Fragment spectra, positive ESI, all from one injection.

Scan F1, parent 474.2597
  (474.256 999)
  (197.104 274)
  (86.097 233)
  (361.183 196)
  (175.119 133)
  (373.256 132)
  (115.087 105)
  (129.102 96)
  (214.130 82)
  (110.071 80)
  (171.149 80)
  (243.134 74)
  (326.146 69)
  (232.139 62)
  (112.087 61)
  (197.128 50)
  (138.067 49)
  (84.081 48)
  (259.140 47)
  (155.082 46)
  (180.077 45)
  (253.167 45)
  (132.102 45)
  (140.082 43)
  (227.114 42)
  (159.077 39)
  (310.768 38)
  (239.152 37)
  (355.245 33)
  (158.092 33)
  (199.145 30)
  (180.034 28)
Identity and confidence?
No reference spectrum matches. Formula: undetermined. Small ions: 171.149 C9H19N2O+, 159.077 C6H11N2O3+, 158.092 C6H12N3O2+, 155.082 C7H11N2O2+, 140.082 C6H10N3O+, 138.067 C6H8N3O+, 129.102 C6H13N2O+, 115.087 C5H11N2O+, 112.087 C5H10N3+, 110.071 C5H8N3+, 86.097 C5H12N+, 84.081 C5H10N+. Possible markers: 110.071 (histidine immonium), 86.097 (leucine or isoleucine immonium), 84.081 (lysine or pipecolate immonium). Eluted at 59 s.

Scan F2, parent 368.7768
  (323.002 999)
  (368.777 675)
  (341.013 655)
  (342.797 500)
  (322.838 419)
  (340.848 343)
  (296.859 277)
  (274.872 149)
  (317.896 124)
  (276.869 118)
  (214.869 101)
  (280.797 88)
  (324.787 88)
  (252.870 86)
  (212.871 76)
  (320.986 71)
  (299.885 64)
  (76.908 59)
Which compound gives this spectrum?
Reads as inorganic or metal-containing ion. Eluted at 52 s.

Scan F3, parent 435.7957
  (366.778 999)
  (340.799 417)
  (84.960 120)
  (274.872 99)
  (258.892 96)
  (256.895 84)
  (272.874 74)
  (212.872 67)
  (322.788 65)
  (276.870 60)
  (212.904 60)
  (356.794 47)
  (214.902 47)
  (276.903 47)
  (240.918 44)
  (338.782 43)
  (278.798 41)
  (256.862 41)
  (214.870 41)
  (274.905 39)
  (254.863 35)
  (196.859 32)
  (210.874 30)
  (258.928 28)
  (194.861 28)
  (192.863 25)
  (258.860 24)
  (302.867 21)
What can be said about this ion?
Reads as inorganic or metal-containing ion. Eluted at 52 s.

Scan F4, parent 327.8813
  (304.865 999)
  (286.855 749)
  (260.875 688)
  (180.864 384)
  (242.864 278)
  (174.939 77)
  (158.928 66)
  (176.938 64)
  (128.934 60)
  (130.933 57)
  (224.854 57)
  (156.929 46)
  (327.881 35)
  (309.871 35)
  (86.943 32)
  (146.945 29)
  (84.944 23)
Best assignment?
Reads as inorganic or metal-containing ion. Eluted at 54 s.

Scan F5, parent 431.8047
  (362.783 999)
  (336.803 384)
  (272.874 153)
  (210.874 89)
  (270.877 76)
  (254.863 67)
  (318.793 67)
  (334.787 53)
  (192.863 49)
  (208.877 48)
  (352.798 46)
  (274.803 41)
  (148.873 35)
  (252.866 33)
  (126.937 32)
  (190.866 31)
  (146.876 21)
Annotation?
Reads as inorganic or metal-containing ion. Eluted at 51 s.

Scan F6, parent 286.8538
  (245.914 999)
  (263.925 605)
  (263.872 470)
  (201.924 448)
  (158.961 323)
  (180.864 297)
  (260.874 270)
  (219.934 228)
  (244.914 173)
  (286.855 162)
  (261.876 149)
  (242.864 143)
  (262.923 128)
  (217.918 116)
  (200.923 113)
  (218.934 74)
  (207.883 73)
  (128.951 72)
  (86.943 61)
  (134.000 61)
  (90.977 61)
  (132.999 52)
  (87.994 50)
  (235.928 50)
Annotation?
Reads as inorganic or metal-containing ion. Eluted at 52 s.

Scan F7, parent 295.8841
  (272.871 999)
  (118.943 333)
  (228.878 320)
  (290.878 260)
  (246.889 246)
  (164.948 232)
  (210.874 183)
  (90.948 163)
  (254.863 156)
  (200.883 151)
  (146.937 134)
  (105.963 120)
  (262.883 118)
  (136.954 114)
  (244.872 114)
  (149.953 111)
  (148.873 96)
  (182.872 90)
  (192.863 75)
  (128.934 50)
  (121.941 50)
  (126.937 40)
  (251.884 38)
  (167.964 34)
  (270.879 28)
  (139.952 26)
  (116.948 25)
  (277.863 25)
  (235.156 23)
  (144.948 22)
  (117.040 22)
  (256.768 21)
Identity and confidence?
Reads as inorganic or metal-containing ion. Eluted at 49 s.

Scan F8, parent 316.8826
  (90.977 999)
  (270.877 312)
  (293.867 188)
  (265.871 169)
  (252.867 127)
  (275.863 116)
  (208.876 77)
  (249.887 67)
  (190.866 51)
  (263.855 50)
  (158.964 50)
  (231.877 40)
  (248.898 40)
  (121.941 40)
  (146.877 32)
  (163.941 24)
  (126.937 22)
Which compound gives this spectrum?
Reads as inorganic or metal-containing ion. Eluted at 52 s.

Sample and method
Species: Escherichia coli
Mass spectrometer: Q Exactive
Preparation in this study: Culture extracts and standards analysed by LC-MS on a Q Exactive, native mode or chelomics mode with post-column metal (Fe, Cu, Zn) addition.
This injection: treatment: domoic acid; method: chelomics with zinc; material: culture extract; strain: Nissle
Data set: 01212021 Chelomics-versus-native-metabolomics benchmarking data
